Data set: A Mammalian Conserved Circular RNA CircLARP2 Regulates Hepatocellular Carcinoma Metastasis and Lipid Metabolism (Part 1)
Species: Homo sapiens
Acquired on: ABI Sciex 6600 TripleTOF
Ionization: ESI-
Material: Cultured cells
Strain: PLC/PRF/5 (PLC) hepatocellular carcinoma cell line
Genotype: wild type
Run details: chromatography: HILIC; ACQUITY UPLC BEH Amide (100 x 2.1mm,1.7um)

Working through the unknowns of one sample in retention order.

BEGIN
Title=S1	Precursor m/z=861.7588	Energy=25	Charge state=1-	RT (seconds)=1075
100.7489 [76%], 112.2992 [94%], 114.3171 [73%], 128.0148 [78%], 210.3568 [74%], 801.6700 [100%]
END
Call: Tentative composition C54H101O7-. A better scan would help confirm this. Much of the strong signal is not assigned to this ion.

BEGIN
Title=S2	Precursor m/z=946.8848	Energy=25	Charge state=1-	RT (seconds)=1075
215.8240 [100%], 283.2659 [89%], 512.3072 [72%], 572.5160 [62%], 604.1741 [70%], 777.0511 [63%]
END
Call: Tentative composition C60H116NO6-. Much of the strong signal is not assigned to this ion.

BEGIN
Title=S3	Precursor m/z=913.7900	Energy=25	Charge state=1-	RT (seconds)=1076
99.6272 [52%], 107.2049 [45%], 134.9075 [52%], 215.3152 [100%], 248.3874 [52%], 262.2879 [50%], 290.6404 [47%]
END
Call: Tentative composition C58H105O7-. This ion alone may not settle the call. Much of the strong signal is not assigned to this ion.

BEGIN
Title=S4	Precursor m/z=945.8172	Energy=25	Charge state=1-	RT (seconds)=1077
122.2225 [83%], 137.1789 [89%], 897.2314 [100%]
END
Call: Tentative composition C59H109O8-. A better scan would help confirm this. Much of the strong signal is not assigned to this ion.

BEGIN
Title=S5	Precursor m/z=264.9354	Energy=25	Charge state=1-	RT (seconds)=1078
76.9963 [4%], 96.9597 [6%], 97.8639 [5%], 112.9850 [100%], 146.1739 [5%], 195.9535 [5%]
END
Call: Reads as inorganic or metal-containing ion. (p = 0.65) The spectrum may be mixed.

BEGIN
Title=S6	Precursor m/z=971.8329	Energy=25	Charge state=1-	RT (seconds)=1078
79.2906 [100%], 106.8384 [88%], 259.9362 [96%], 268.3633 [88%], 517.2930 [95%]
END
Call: Tentative composition C61H111O8-. A better scan would help confirm this. Much of the strong signal is not assigned to this ion.

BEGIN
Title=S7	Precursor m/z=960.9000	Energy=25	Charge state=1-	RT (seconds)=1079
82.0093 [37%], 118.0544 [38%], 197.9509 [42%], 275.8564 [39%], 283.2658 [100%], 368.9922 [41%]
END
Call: Tentative composition C61H118NO6-. Much of the strong signal is not assigned to this ion.

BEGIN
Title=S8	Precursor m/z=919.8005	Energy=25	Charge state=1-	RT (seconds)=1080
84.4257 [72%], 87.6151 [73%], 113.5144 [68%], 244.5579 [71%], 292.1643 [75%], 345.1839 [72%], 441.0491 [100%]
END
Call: Tentative composition C57H107O8-. Much of the strong signal is not assigned to this ion.

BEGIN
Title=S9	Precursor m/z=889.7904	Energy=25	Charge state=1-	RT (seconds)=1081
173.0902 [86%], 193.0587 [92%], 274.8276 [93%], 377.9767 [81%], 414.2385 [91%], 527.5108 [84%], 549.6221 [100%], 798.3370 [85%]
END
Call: Tentative composition C56H105O7-. A better scan would help confirm this. Much of the strong signal is not assigned to this ion.

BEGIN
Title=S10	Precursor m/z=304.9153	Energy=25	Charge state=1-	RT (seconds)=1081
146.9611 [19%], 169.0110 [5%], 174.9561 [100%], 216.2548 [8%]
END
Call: Reads as inorganic or metal-containing ion. (p = 0.65)

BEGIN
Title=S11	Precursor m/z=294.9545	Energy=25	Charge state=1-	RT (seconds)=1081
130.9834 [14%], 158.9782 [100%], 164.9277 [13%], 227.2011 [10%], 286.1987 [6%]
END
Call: Reads as inorganic or metal-containing ion. (p = 0.80)

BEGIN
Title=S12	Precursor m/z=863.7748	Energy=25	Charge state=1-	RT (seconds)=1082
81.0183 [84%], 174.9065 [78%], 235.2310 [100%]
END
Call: Tentative composition C54H103O7-. Much of the strong signal is not assigned to this ion.

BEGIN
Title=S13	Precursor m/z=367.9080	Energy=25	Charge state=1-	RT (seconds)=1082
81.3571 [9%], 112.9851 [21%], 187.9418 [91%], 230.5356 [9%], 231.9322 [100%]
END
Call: Reads as inorganic or metal-containing ion. (p = 0.80)

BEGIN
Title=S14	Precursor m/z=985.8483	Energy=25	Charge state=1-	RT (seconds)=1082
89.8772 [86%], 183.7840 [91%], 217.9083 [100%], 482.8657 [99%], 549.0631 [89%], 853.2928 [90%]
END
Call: Tentative composition C62H113O8-. Much of the strong signal is not assigned to this ion.

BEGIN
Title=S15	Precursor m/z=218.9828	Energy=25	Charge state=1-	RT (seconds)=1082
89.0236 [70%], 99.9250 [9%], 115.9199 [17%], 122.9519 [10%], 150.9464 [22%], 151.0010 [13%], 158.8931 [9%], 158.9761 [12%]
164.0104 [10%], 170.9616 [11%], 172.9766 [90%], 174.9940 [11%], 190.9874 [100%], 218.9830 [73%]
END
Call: Reads as inorganic or metal-containing ion. (p = 0.80)

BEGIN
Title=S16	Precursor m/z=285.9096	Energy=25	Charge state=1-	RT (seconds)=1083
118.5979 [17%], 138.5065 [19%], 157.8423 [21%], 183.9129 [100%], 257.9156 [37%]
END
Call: Reads as inorganic or metal-containing ion. A better scan would help confirm this. (p = 0.78)

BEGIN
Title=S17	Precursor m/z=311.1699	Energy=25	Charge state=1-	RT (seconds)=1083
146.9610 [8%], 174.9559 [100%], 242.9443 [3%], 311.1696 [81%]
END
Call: Tentative composition C17H27O3S-. The call may need more than this one scan. Much of the strong signal is not assigned to this ion. The spectrum may be mixed.

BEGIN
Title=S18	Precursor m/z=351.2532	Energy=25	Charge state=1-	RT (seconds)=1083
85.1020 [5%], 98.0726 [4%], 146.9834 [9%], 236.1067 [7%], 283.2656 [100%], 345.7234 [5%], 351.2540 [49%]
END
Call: Tentative composition C19H36NaO4-. This ion alone may not settle the call. (p = 0.88)

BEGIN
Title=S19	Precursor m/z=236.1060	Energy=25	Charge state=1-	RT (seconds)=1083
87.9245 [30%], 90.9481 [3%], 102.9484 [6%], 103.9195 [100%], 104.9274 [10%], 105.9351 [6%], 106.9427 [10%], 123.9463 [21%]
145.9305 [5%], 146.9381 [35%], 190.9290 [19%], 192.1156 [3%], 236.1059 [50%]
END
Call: Reads as inorganic or metal-containing ion. (p = 0.80) The spectrum may be mixed.
